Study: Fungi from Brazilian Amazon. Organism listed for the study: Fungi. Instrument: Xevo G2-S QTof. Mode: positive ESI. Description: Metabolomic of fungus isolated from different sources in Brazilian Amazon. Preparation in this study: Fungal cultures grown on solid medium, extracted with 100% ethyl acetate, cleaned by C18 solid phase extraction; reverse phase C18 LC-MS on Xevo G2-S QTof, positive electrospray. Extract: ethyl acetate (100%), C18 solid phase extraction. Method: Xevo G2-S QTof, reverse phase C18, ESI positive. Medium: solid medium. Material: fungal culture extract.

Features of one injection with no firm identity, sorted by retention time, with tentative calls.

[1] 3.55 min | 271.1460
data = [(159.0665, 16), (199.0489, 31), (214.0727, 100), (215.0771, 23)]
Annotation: Likely Quinolactacin A, CCC(C)C1N=C(O)c2c1n(C)c1ccccc1c2=O (C16H18N2O2, [M+H]+). Confidence 0.88.
Peak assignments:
- m/z 199.0489 C11H7N2O2+ (loss of C5H12)
Structure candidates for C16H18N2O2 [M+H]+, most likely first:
- Quinolactacin A, CCC(C)C1N=C(O)c2c1n(C)c1ccccc1c2=O 0.88
- Quinolactacin E, CC(C)CC1NC(=O)c2c1n(C)c1ccccc1c2=O 0.03
- other 0.09

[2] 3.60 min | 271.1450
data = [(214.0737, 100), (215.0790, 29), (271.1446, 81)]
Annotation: Likely Quinolactacin A, CCC(C)C1N=C(O)c2c1n(C)c1ccccc1c2=O (C16H18N2O2, [M+H]+). Confidence 0.89.
Structure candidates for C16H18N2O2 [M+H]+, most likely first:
- Quinolactacin A, CCC(C)C1N=C(O)c2c1n(C)c1ccccc1c2=O 0.89
- Quinolactacin E, CC(C)CC1NC(=O)c2c1n(C)c1ccccc1c2=O 0.03
- other 0.08

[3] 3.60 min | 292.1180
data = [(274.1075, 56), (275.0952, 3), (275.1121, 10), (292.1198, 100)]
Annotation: Ion C15H18NO5+, likely [M+H]+ of C15H17NO5; structure open. A better scan would help confirm this. Confidence 0.72.
Peak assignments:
- m/z 292.1198 C15H18NO5+ precursor
- m/z 274.1075 C15H16NO4+ (loss of H2O)

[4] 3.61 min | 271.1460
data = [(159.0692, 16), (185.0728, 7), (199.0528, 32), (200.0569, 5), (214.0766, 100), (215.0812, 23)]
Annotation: Likely Quinolactacin A, CCC(C)C1N=C(O)c2c1n(C)c1ccccc1c2=O (C16H18N2O2, [M+H]+). Some main peaks are unassigned, so the spectrum may be mixed.

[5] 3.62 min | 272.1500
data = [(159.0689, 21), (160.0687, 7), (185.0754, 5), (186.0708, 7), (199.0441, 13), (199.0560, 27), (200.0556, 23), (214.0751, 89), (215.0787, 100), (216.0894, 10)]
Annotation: Tentative composition C17H22NS+.

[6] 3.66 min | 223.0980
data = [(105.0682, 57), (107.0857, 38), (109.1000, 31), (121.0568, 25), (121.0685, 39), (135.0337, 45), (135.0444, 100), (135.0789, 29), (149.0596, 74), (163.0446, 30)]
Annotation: Tentative composition C12H15O4+. Some main peaks are unassigned, so the spectrum may be mixed.

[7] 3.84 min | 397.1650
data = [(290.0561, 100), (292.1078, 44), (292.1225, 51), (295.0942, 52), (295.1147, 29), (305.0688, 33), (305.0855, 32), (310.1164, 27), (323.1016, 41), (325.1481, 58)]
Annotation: Tentative composition C23H25O6+. A better scan would help confirm this. Some main peaks are unassigned, so the spectrum may be mixed.

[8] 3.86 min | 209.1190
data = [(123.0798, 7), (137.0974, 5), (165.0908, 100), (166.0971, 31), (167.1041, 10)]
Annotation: Ion C12H17O3+, likely [M+H]+ of C12H16O3; structure open. Confidence 0.78.
Peak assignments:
- m/z 165.0908 C10H13O2+ (loss of C2H4O)
- m/z 137.0974 C9H13O+ (loss of C3H4O2)
- m/z 123.0798 C8H11O+ (loss of C4H6O2)
